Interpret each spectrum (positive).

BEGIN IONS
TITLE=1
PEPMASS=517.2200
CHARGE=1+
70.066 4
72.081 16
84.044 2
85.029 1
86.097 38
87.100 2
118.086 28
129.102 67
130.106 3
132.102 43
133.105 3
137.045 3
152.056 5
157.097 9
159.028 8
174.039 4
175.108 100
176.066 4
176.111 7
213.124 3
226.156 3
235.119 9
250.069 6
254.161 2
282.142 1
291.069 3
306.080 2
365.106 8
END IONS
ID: Small ions: 118.086 C5H12NO2+, 86.097 C5H12N+, 72.081 C4H10N+. No confident formula. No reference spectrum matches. Retention 0.4 min.

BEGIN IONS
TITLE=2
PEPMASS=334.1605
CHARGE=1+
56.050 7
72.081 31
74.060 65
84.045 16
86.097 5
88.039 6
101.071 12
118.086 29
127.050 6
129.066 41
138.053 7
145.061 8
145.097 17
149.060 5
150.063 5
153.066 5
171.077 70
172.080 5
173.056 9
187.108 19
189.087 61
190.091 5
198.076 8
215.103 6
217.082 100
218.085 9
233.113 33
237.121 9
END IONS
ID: Tentatively Thr-Asp-Val, CC(C)C(NC(=O)C(CC(=O)O)NC(=O)C(N)C(C)O)C(=O)O or a related isomer (C13H23N3O7, [M+H]+). Estimated probability 0.52. Retention 0.5 min.
Peak assignments: 56.050 = C3H6N+ | 72.081 = C4H10N+ | 74.060 = C3H8NO+ | 84.045 = C4H6NO+ | 86.097 = C5H12N+ | 88.039 = C3H6NO2+ | 101.071 = C4H9N2O+ | 118.086 = C5H12NO2+ | 127.050 = C5H7N2O2+ | 129.066 = C5H9N2O2+ | 145.061 = C5H9N2O3+ loss of C8H15NO4 | 145.097 = C6H13N2O2+ loss of C7H11NO5 | 149.060 = C9H9O2+ loss of C4H15N3O5 | 153.066 = C7H9N2O2+ loss of C6H15NO5 | 171.077 = C7H11N2O3+ loss of C6H13NO4 | 173.056 = C6H9N2O4+ loss of C7H15NO3 | 187.108 = C8H15N2O3+ loss of C5H9NO4 | 189.087 = C7H13N2O4+ loss of C6H11NO3 | 198.076 = C9H12NO4+ loss of C4H12N2O3 | 215.103 = C9H15N2O4+ loss of C4H9NO3 | 217.082 = C8H13N2O5+ loss of C5H11NO2 | 233.113 = C9H17N2O5+ loss of C4H7NO2
Candidates for C13H23N3O7 [M+H]+, with the chance of each: Thr-Asp-Val, CC(C)C(NC(=O)C(CC(=O)O)NC(=O)C(N)C(C)O)C(=O)O, p=0.38 | other, p=0.62

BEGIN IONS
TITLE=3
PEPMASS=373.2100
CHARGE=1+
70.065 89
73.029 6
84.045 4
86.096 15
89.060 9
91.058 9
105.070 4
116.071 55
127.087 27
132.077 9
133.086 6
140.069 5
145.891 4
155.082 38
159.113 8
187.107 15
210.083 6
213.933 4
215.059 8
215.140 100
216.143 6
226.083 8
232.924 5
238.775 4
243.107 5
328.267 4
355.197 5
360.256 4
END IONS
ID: Small ions: 116.071 C5H10NO2+, 89.060 C4H9O2+, 86.096 C5H12N+, 73.029 C3H5O2+, 70.065 C4H8N+. No confident formula. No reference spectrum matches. Retention 0.8 min.

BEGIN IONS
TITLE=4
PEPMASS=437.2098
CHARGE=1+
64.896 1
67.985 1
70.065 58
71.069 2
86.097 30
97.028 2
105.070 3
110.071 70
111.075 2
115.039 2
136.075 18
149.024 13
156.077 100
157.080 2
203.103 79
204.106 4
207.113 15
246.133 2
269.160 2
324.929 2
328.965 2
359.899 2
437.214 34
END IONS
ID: Small ions: 86.097 C5H12N+, 70.065 C4H8N+. No confident formula. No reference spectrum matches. Retention 0.7 min.

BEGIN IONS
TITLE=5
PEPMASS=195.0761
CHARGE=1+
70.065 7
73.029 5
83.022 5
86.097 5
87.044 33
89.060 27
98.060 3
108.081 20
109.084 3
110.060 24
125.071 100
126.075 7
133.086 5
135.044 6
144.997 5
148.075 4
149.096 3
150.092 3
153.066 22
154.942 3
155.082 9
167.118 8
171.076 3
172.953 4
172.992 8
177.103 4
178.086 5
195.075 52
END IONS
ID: Mass differences fit C2H2O to 153.066. Candidate ion formulas, none certain: C9H11N2O3+ (66% of fragment height). The first would be C9H10N2O3 as [M+H]+. If C9H11N2O3+: fragments: 153.066 C7H9N2O2+, 135.044 C8H7O2+, 125.071 C6H9N2O+, 110.060 C6H8NO+, 108.081 C7H10N+, 87.044 C4H7O2+, 73.029 C3H5O2+, 70.065 C4H8N+. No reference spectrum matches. Retention 0.4 min.

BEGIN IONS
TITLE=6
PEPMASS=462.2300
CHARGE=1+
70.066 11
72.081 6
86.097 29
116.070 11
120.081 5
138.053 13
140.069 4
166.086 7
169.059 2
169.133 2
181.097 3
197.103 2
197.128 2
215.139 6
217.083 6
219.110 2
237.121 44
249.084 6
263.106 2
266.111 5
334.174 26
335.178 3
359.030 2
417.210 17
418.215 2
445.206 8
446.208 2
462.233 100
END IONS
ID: Likely formula C20H33N5O6 ([M+Na]+, ion C20H33N5NaO6+). Another ion of the same compound would help confirm this. Estimated probability 0.81. Retention 0.6 min.
Peak assignments: 70.066 = C4H8N+ | 72.081 = C4H10N+ | 86.097 = C5H12N+ | 116.070 = C5H10NO2+ | 120.081 = C8H10N+ | 138.053 = C5H9NNaO2+ | 140.069 = C5H11NNaO2+ | 166.086 = C9H12NO2+ | 169.059 = C5H10N2NaO3+ | 169.133 = C9H17N2O+ | 181.097 = C9H13N2O2+ | 197.128 = C10H17N2O2+ | 215.139 = C10H19N2O3+ | 219.110 = C10H16N2NaO2+ | 237.121 = C10H18N2NaO3+ | 417.210 = C19H30N4NaO5+ loss of CH3NO | 445.206 = C20H30N4NaO6+ loss of NH3 | 462.233 = C20H33N5NaO6+ precursor

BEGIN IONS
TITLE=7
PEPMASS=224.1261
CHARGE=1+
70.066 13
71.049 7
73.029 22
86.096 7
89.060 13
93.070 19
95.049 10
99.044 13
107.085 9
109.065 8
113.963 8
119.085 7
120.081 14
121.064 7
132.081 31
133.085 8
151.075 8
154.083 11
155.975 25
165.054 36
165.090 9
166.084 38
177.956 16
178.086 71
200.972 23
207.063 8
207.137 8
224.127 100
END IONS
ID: Best ion formula, uncertain: C10H19NNaO3+. Another ion of the same compound would help confirm this. Estimated probability 0.65. Retention 0.6 min.
Peak assignments: 70.066 = C4H8N+ loss of C6H11NaO3 | 71.049 = C4H7O+ loss of C6H12NNaO2 | 73.029 = C3H5O2+ loss of C7H14NNaO | 86.096 = C5H12N+ loss of C5H7NaO3 | 89.060 = C4H9O2+ loss of C6H10NNaO | 93.070 = C7H9+ loss of C3H10NNaO3 | 95.049 = C6H7O+ loss of C4H12NNaO2 | 99.044 = C5H7O2+ loss of C5H12NNaO | 107.085 = C8H11+ loss of C2H8NNaO3 | 109.065 = C7H9O+ loss of C3H10NNaO2 | 119.085 = C9H11+ loss of CH8NNaO3 | 120.081 = C8H10N+ loss of C2H9NaO3 | 121.064 = C8H9O+ loss of C2H10NNaO2 | 132.081 = C9H10N+ loss of CH9NaO3 | 151.075 = C9H11O2+ loss of CH8NNaO | 154.083 = C6H13NNaO2+ loss of C4H6O | 165.090 = C10H13O2+ loss of H6NNaO | 166.084 = C7H13NNaO2+ loss of C3H6O | 224.127 = C10H19NNaO3+ precursor

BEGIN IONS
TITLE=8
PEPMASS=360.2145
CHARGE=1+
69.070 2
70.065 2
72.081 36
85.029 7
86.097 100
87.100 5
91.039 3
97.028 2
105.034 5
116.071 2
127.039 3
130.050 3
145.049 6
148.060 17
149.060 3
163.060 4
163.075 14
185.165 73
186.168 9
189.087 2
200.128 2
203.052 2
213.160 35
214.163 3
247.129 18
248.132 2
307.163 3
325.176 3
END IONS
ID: Tentatively Ile-Val-Glu, CCC(C)C(N)C(=O)NC(C(=O)NC(CCC(=O)O)C(=O)O)C(C)C or a related isomer (C16H29N3O6, [M+H]+). Class: Polypeptides. Estimated probability 0.51. Retention 0.7 min.
Peak assignments: 72.081 = C4H10N+ | 85.029 = C4H5O2+ | 86.097 = C5H12N+ | 105.034 = C7H5O+ | 145.049 = C6H9O4+ | 148.060 = C5H10NO4+ | 163.060 = C6H11O5+ loss of C10H19N3O | 163.075 = C10H11O2+ loss of C6H19N3O4 | 185.165 = C10H21N2O+ loss of C6H9NO5 | 213.160 = C11H21N2O2+ loss of C5H9NO4 | 247.129 = C10H19N2O5+ loss of C6H11NO
Candidates for C16H29N3O6 [M+H]+, with the chance of each: Leu-Val-Glu, CC(C)CC(N)C(=O)NC(C(=O)NC(CCC(=O)O)C(=O)O)C(C)C, p=0.18 | Ile-Val-Glu, CCC(C)C(N)C(=O)NC(C(=O)NC(CCC(=O)O)C(=O)O)C(C)C, p=0.09 | Val-Leu-Glu, CC(C)CC(NC(=O)C(N)C(C)C)C(=O)NC(CCC(=O)O)C(=O)O, p=0.04 | other, p=0.69

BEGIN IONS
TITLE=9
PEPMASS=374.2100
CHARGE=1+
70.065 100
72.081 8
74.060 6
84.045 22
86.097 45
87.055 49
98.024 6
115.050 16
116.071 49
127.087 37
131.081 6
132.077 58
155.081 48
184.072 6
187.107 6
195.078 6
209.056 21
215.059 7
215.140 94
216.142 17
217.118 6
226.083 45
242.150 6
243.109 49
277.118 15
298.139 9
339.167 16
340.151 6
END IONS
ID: Small ions: 131.081 C5H11N2O2+, 116.071 C5H10NO2+, 98.024 C4H4NO2+, 87.055 C3H7N2O+, 86.097 C5H12N+, 84.045 C4H6NO+, 74.060 C3H8NO+, 72.081 C4H10N+, 70.065 C4H8N+. Candidate ion formulas, none certain: C17H32N3O4S+ (81% of fragment height); C20H28N3O4+ (79% of fragment height). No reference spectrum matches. Retention 0.7 min.

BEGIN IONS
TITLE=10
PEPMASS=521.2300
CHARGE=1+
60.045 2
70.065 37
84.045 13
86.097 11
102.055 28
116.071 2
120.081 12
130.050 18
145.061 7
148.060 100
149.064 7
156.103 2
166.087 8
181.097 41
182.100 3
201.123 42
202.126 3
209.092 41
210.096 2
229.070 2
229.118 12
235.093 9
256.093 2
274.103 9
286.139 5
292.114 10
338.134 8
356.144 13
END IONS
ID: Small ions: 145.061 C5H9N2O3+, 130.050 C5H8NO3+, 120.081 C8H10N+, 102.055 C4H8NO2+, 86.097 C5H12N+, 84.045 C4H6NO+, 70.065 C4H8N+. No confident formula. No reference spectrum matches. Retention 0.6 min.

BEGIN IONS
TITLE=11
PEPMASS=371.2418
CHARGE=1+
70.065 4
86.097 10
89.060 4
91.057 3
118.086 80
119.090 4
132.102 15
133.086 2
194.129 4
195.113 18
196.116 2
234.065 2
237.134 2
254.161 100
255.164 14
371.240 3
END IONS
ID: Small ions: 118.086 C5H12NO2+, 86.097 C5H12N+. No confident formula. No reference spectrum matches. Retention 0.4 min.

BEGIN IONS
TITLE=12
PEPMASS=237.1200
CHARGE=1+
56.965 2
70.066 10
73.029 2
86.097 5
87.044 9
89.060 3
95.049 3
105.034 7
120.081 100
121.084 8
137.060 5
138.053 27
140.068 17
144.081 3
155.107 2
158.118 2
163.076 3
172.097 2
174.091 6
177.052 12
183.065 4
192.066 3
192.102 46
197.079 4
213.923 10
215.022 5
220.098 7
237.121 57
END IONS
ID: Likely formula C10H18N2O3 ([M+Na]+, ion C10H18N2NaO3+). A better scan would help confirm this. Estimated probability 0.84. Retention 0.6 min.
Peak assignments: 70.066 = C4H8N+ loss of C6H10NNaO3 | 86.097 = C5H12N+ loss of C5H6NNaO3 | 87.044 = C4H7O2+ loss of C6H11N2NaO | 105.034 = C7H5O+ loss of C3H13N2NaO2 | 120.081 = C8H10N+ loss of C2H8NNaO3 | 137.060 = C8H9O2+ loss of C2H9N2NaO | 138.053 = C5H9NNaO2+ loss of C5H9NO | 140.068 = C5H11NNaO2+ loss of C5H7NO | 177.052 = C8H10NaO3+ loss of C2H8N2 | 237.121 = C10H18N2NaO3+ precursor
Candidates for C10H18N2O3 [M+Na]+, with the chance of each: H-Pro-Val-OH, CC(C)C(NC(=O)C1CCCN1)C(=O)O, p=0.08 | Valylproline, CC(C)C(N)C(=O)N1CCCC1C(=O)O, p=0.07 | other, p=0.85

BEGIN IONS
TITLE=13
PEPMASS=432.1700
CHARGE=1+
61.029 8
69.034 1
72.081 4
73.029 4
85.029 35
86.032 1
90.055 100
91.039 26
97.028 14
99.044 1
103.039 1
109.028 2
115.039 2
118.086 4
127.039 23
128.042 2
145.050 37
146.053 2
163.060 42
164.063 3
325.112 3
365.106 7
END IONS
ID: Best ion formula, uncertain: C15H30NO13+. Estimated probability 0.58. Retention 0.3 min.
Peak assignments: 61.029 = C2H5O2+ | 85.029 = C4H5O2+ | 91.039 = C3H7O3+ | 97.028 = C5H5O2+ | 127.039 = C6H7O3+ | 145.050 = C6H9O4+ | 163.060 = C6H11O5+

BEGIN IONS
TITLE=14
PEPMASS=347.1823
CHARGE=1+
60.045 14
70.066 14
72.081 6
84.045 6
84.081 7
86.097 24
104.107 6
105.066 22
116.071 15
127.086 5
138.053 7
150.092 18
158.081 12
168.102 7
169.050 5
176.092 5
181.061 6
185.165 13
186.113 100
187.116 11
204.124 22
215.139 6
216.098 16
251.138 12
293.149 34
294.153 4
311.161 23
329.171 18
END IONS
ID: Likely formula C15H26N2O7 ([M+H]+, ion C15H27N2O7+). Estimated probability 0.73. Retention 0.8 min.
Peak assignments: 60.045 = C2H6NO+ | 70.066 = C4H8N+ | 72.081 = C4H10N+ | 84.045 = C4H6NO+ | 84.081 = C5H10N+ | 86.097 = C5H12N+ | 104.107 = C5H14NO+ | 105.066 = C3H9N2O2+ | 116.071 = C5H10NO2+ | 127.086 = C6H11N2O+ | 150.092 = C9H12NO+ loss of C6H15NO6 | 158.081 = C7H12NO3+ loss of C8H15NO4 | 168.102 = C9H14NO2+ loss of C6H13NO5 | 169.050 = C8H9O4+ loss of C7H18N2O3 | 176.092 = C7H14NO4+ loss of C8H13NO3 | 181.061 = C8H9N2O3+ loss of C7H18O4 | 185.165 = C10H21N2O+ loss of C5H6O6 | 186.113 = C9H16NO3+ loss of C6H11NO4 | 204.124 = C9H18NO4+ loss of C6H9NO3 | 215.139 = C10H19N2O3+ loss of C5H8O4 | 251.138 = C13H19N2O3+ loss of C2H8O4 | 293.149 = C15H21N2O4+ loss of 3 H2O | 311.161 = C15H23N2O5+ loss of 2 H2O | 329.171 = C15H25N2O6+ loss of H2O

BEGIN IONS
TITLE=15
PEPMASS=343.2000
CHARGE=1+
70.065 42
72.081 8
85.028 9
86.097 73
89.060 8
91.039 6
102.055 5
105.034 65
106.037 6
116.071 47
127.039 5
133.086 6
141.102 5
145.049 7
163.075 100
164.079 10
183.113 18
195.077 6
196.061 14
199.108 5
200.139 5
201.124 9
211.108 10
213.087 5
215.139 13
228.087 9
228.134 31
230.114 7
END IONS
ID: Small ions: 116.071 C5H10NO2+, 91.039 C3H7O3+, 89.060 C4H9O2+, 86.097 C5H12N+, 85.028 C4H5O2+, 72.081 C4H10N+, 70.065 C4H8N+. No confident formula. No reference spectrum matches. Retention 0.7 min.

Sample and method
Sample origin: Homo sapiens
Acquired on: Q Exactive
Study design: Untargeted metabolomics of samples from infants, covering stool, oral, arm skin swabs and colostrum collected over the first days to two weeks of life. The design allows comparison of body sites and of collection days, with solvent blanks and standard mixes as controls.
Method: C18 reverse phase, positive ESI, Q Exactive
Time: day 6
Material: oral cavity swab
Extract: ethanol-water (9:1)
Accession: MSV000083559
